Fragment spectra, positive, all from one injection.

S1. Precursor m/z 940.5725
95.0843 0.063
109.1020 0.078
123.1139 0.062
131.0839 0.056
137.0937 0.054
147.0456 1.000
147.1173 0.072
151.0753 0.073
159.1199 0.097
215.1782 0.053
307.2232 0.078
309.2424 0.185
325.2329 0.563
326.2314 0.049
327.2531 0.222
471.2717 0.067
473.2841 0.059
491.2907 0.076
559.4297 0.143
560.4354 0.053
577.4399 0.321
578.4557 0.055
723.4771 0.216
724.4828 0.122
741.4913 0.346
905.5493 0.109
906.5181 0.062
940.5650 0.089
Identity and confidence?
Ion formula probably C53H82NO13+. This ion alone may not settle the call. Elutes at 10.2 min.

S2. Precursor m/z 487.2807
81.0694 0.038
91.0562 0.027
107.0508 0.137
119.0500 0.049
133.0645 0.635 <C9H9O+>
134.0685 0.052
147.0793 0.035
147.1160 0.110
159.1194 0.025
165.0932 0.031
175.1115 1.000 <C12H15O+>
176.1154 0.067
209.1011 0.030
267.1705 0.067
277.1566 0.032
295.1704 0.331
296.1744 0.032
313.1832 0.037
413.2133 0.021
441.2854 0.042
459.2921 0.033
469.2752 0.141 <C32H37O3+ (H2O lost)>
470.2782 0.041
471.3548 0.027
487.2855 0.341 <C32H39O4+ (precursor)>
What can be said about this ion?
Ion formula probably C32H39O4+. (p = 0.58). Elutes at 10.1 min.

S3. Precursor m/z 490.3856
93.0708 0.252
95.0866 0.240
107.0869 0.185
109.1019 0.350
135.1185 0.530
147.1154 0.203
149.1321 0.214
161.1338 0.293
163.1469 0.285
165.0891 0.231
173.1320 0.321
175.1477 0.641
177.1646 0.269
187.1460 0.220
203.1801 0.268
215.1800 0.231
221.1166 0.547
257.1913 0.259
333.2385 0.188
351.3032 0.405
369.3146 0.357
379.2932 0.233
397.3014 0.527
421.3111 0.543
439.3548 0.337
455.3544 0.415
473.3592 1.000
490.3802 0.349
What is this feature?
Ion formula C30H52NO4+; adduct and structure open. Elutes at 10.2 min.

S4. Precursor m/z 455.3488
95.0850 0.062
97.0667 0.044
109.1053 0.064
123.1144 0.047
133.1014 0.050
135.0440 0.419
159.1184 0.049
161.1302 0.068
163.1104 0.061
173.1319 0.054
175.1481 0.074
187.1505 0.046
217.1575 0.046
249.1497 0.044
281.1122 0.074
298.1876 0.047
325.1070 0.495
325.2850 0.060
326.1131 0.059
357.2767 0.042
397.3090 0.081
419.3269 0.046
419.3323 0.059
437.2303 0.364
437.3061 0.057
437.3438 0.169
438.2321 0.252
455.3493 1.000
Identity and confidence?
Ion formula probably C30H47O3+. Elutes at 10.0 min.

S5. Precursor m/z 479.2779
107.0496 0.103 <C7H7O+>
123.0786 0.075
147.0431 0.149 <C9H7O2+>
149.0960 0.552 <C10H13O+>
165.0553 0.164
209.1341 0.059
211.1117 0.073 <C15H15O+>
213.1251 0.072
225.1275 0.074 <C16H17O+>
227.1427 0.061 <C16H19O+>
235.1082 0.039
237.1275 0.089 <C17H17O+>
239.1048 0.070 <C16H15O2+>
239.1793 0.038
245.1203 0.051
249.1616 0.039
253.1230 0.124 <C17H17O2+>
255.1384 0.195 <C17H19O2+>
267.1740 0.268 <C19H23O+>
277.1554 0.124
283.1685 0.115 <C19H23O2+>
285.1828 0.150 <C19H25O2+>
295.1688 1.000 <C20H23O2+>
296.1738 0.109
313.1792 0.991 <C20H25O3+>
314.1807 0.110
461.2697 0.127 <C30H37O4+ (H2O lost)>
479.2794 0.049 <C30H39O5+ (precursor)>
Best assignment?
Ion C30H39O5+, likely [M+H]+ of C30H38O5; structure open. Class: Prenol lipids. (p = 0.78). Elutes at 10.5 min.

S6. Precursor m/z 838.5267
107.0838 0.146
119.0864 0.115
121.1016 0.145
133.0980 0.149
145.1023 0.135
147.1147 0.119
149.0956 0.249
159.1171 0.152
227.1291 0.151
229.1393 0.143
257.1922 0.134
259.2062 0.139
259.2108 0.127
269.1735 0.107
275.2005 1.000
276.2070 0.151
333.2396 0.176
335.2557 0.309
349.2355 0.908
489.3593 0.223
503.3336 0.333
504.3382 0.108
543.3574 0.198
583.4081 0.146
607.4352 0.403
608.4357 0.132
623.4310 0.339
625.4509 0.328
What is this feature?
No annotation. Elutes at 10.0 min.

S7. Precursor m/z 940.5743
135.1176 0.046
147.0437 1.000 <C9H7O2+>
148.0472 0.084
165.0552 0.040
215.1808 0.052
233.1931 0.053
251.2012 0.056 <C16H27O2+>
307.2270 0.122 <C19H31O3+>
309.2418 0.238 <C19H33O3+>
325.2367 0.510 <C19H33O4+>
326.2404 0.061
327.2504 0.206 <C19H35O4+>
471.2727 0.078 <C28H39O6+>
473.2896 0.137 <C28H41O6+>
489.2837 0.075 <C28H41O7+>
491.3007 0.045 <C28H43O7+>
559.4358 0.261 <C35H59O5+>
560.4260 0.072
577.4441 0.511 <C35H61O6+>
578.4487 0.111
705.4705 0.042 <C44H65O7+>
723.4766 0.328 <C44H67O8+>
724.4937 0.080
741.4887 0.268 <C44H69O9+>
742.4905 0.080
887.5250 0.091 <C53H75O11+ (2 H2O + NH3 lost)>
905.5434 0.166 <C53H77O12+ (H2O + NH3 lost)>
906.5344 0.044 <C52H76NO12+ (CH6O lost)>
What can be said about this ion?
Ion formula probably C53H82NO13+. This ion alone may not settle the call. (p = 0.51). Elutes at 10.0 min.

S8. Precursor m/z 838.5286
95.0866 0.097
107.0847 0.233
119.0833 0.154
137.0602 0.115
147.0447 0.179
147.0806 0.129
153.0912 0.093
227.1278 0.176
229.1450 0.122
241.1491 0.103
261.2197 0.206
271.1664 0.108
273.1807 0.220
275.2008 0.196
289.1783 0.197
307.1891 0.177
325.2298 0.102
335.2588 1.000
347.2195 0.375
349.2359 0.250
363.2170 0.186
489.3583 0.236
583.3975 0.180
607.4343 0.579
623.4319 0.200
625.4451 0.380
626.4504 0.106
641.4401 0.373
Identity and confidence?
Fragments with one fitting formula: 137.0602 C8H9O2+, 107.0847 C8H11+. Elutes at 10.3 min.

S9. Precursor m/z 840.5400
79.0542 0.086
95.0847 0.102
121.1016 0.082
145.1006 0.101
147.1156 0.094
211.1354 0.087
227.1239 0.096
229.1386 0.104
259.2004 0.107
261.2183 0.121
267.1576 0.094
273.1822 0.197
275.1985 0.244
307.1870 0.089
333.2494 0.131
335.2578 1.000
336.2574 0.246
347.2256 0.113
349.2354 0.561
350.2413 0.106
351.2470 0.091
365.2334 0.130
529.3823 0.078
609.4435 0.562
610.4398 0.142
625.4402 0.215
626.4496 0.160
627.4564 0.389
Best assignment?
Fragments with one fitting formula: 95.0847 C7H11+, 79.0542 C6H7+. Elutes at 10.2 min.

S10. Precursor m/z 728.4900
91.0544 0.380 <C7H7+>
93.0690 0.451 <C7H9+>
95.0852 0.387 <C7H11+>
105.0691 0.314 <C8H9+>
109.0647 0.243 <C7H9O+>
109.1008 1.000 <C8H13+>
119.0874 0.349
121.0996 0.340
131.0838 0.324
133.1002 0.286
135.1158 0.224
139.1126 0.259
145.0999 0.348
147.1165 0.340
153.0906 0.279 <C9H13O2+>
155.1041 0.284
159.1163 0.278
163.1133 0.252
173.1258 0.438
229.1429 0.757 <C12H21O4+>
241.1416 0.568 <C13H21O4+>
261.2192 0.368 <C18H29O+>
269.1761 0.281 <C18H23NO+•>
277.2096 0.231
335.2600 0.621 <C24H33N+•>
336.2628 0.240
675.5281 0.271
728.4923 0.556 <C39H70NO11+ (precursor)>
Identity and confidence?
Ion formula probably C39H70NO11+. A better scan would help confirm this. (p = 0.78). Elutes at 10.1 min.

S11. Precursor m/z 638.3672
105.0333 0.136 <C7H5O+>
157.1011 0.032
175.1112 0.086 <C12H15O+>
197.1328 0.053 <C15H17+>
201.1633 0.101 <C15H21+>
203.1058 0.053 <C13H15O2+>
211.1484 0.064 <C16H19+>
215.1425 0.043 <C15H19O+>
225.1266 0.033
239.1792 0.169 <C18H23+>
243.1374 0.057 <C16H19O2+>
243.1736 0.054 <C17H23O+>
253.1956 0.096 <C19H25+>
257.1892 0.138 <C18H25O+>
261.1485 0.036
263.1785 0.032
271.2057 0.176 <C19H27O+>
281.1901 0.594 <C20H25O+>
282.1931 0.055
299.2013 1.000 <C20H27O2+>
300.2042 0.100
317.2112 0.079 <C20H29O3+>
341.2100 0.045 <C22H29O3+>
359.2215 0.212 <C22H31O4+>
403.2242 0.046 <C27H31O3+>
421.2379 0.039
463.2451 0.034
481.2580 0.041 <C29H37O6+>
Annotation?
Ion formula probably C37H52NO8+. (p = 0.56). Elutes at 10.3 min.

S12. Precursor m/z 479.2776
95.0858 0.061 <C7H11+>
105.0342 0.100 <C7H5O+>
107.0484 0.209 <C7H7O+>
123.0791 0.102 <C8H11O+>
147.0439 0.919 <C9H7O2+>
148.0468 0.133
149.0952 0.451 <C10H13O+>
165.0544 0.781 <C9H9O3+>
209.1348 0.060
211.1093 0.089
225.1286 0.083
227.1405 0.086
253.1220 0.089 <C17H17O2+>
255.1388 0.157 <C17H19O2+>
267.1743 0.262 <C19H23O+>
269.1869 0.088
277.1582 0.121 <C20H21O+>
283.1664 0.079
285.1796 0.168
295.1680 1.000 <C20H23O2+>
296.1719 0.135
297.1835 0.162 <C20H25O2+>
313.1775 0.978 <C20H25O3+>
314.1809 0.105
325.2373 0.154 <C19H33O4+>
433.2672 0.079
443.2515 0.061
461.2670 0.197 <C30H37O4+ (H2O lost)>
What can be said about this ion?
Ion C30H39O5+, likely [M+H]+ of C30H38O5; structure open. Class: Prenol lipids. (p = 0.73). Elutes at 10.6 min.

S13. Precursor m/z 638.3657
105.0334 0.104 <C7H5O+>
119.0850 0.037
147.1165 0.038
157.1002 0.036
161.0963 0.037
171.1161 0.040
175.1112 0.196 <C12H15O+>
197.1326 0.117 <C15H17+>
199.1487 0.057 <C15H19+>
201.1633 0.203 <C15H21+>
203.1072 0.104 <C13H15O2+>
211.1482 0.091 <C16H19+>
215.1426 0.045 <C15H19O+>
225.1261 0.057 <C16H17O+>
239.1799 0.335 <C18H23+>
243.1369 0.116 <C16H19O2+>
243.1734 0.086 <C17H23O+>
253.1962 0.128
257.1897 0.177 <C18H25O+>
261.1476 0.082 <C16H21O3+>
263.1793 0.046 <C20H23+>
271.2055 0.174 <C19H27O+>
281.1901 0.646 <C20H25O+>
282.1927 0.071
299.2004 1.000 <C20H27O2+>
300.2035 0.114
317.2107 0.098 <C20H29O3+>
359.2202 0.046 <C22H31O4+>
Which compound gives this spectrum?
Ion formula probably C37H52NO8+. (p = 0.56). Elutes at 10.3 min.

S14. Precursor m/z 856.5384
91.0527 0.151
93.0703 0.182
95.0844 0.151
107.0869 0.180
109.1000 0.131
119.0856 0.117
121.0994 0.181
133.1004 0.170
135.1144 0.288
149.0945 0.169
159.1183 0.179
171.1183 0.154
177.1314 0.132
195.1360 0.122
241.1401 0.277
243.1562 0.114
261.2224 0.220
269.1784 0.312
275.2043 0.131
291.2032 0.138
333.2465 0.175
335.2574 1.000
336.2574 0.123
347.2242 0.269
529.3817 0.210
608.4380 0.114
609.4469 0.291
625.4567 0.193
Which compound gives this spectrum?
Fragments with one fitting formula: 119.0856 C9H11+, 95.0844 C7H11+, 93.0703 C7H9+. Elutes at 10.5 min.

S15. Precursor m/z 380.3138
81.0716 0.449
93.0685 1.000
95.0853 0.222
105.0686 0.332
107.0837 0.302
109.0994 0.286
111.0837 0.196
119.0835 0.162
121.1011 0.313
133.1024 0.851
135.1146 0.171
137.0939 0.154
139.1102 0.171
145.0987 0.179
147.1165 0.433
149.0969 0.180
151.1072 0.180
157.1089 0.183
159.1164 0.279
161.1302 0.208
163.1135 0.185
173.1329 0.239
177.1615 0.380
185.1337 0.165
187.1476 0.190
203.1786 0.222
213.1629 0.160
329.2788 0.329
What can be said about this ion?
Ion formula probably C23H42NO3+. Elutes at 10.1 min.

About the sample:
Source given for the study: eudicotyledons
Acquired on: Maxis II q-TOF
Preparation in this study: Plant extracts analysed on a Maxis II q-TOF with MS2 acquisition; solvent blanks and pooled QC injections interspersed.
Title: Various plant parts
